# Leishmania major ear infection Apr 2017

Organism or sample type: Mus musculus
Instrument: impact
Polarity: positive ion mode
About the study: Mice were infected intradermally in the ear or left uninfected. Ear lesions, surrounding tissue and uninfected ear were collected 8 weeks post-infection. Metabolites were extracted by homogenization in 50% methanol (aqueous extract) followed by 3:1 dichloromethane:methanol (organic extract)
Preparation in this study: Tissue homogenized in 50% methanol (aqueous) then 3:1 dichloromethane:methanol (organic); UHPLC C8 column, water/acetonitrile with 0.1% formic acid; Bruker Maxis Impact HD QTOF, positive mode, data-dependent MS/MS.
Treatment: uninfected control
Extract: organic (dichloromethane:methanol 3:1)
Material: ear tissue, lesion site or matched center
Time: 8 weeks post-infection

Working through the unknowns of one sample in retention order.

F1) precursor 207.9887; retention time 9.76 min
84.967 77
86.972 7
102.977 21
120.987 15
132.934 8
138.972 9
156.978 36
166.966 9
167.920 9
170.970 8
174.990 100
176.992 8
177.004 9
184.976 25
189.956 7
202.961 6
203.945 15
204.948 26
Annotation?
Likely inorganic or metal-containing ion.

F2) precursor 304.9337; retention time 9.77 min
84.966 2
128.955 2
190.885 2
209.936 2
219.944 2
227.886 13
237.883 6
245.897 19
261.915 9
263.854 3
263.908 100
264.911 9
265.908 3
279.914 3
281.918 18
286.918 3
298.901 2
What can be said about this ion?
Likely inorganic or metal-containing ion.

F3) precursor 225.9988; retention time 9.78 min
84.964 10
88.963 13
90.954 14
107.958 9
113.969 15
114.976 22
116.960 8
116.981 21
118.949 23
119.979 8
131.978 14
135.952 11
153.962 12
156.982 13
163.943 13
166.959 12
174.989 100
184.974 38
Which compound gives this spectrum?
Formula candidates: C9H8NO2S2+ 0.45.

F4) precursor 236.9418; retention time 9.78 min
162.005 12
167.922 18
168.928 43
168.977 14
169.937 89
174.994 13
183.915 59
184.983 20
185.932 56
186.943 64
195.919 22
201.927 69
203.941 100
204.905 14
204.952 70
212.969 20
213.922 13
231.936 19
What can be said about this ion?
Likely inorganic or metal-containing ion.

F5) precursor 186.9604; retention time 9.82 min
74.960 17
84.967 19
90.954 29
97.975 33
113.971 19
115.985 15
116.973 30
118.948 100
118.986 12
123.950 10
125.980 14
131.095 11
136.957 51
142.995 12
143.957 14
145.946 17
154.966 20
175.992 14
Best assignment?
Likely inorganic or metal-containing ion. This scan alone may not settle the call.

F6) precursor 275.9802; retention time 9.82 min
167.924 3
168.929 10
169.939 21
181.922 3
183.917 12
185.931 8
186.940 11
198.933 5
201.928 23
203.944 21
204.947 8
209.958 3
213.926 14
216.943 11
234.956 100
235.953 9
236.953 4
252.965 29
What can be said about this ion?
Likely inorganic or metal-containing ion. This scan alone may not settle the call.

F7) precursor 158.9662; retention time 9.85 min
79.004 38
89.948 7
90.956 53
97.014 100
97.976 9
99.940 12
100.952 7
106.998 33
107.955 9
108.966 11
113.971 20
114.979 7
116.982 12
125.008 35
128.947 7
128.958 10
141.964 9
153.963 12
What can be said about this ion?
Likely inorganic or metal-containing ion.

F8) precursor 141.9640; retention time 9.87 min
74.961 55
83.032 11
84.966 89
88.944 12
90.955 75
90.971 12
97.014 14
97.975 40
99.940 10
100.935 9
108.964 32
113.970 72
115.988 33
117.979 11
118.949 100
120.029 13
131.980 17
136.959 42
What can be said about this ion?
Likely inorganic or metal-containing ion.

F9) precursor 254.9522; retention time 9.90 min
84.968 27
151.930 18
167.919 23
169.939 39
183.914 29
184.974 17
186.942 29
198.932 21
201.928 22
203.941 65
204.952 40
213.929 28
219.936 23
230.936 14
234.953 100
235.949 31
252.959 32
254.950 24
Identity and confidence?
Likely inorganic or metal-containing ion.

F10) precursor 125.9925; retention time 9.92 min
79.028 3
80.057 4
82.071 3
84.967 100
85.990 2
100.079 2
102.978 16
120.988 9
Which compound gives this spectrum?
Likely inorganic or metal-containing ion.

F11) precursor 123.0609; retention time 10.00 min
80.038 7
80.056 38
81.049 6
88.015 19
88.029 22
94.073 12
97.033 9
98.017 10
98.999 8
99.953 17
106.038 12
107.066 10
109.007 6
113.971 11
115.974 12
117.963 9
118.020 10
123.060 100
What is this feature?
Mass differences fit HNCO to 80.056.

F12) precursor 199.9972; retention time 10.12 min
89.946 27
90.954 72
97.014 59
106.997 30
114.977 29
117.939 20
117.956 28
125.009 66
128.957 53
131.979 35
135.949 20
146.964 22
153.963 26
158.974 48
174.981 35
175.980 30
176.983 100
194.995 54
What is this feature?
Likely inorganic or metal-containing ion.

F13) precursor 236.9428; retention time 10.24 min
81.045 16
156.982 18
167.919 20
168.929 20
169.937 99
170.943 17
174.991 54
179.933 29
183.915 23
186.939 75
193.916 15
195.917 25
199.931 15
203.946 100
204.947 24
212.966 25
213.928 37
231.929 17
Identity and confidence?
Likely inorganic or metal-containing ion. This scan alone may not settle the call.

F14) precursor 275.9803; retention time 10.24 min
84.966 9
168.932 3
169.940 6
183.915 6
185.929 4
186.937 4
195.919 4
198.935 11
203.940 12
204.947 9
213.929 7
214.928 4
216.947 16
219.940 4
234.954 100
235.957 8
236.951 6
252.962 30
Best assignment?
Likely inorganic or metal-containing ion.

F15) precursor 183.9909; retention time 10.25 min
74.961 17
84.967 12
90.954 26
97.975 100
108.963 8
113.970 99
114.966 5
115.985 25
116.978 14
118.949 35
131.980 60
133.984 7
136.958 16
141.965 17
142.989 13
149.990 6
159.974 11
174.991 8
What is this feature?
Likely inorganic or metal-containing ion.

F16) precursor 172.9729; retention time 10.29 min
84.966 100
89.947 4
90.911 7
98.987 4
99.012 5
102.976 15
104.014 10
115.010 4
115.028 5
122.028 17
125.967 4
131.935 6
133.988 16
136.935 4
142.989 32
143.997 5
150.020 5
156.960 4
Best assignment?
Likely inorganic or metal-containing ion. This scan alone may not settle the call.

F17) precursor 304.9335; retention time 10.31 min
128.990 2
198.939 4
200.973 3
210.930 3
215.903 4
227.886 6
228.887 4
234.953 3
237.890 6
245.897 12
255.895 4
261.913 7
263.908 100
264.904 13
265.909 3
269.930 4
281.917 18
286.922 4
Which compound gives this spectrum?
Likely inorganic or metal-containing ion.

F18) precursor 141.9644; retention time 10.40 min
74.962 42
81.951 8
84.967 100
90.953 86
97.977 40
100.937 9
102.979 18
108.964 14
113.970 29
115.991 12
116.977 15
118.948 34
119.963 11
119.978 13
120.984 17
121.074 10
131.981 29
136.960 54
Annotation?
Likely inorganic or metal-containing ion.

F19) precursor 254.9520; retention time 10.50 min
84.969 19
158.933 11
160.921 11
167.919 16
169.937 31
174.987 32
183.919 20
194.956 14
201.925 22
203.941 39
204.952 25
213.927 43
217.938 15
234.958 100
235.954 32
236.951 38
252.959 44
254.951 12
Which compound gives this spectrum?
Likely inorganic or metal-containing ion.

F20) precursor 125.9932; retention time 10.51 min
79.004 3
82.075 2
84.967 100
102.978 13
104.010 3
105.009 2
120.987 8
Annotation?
Likely inorganic or metal-containing ion.
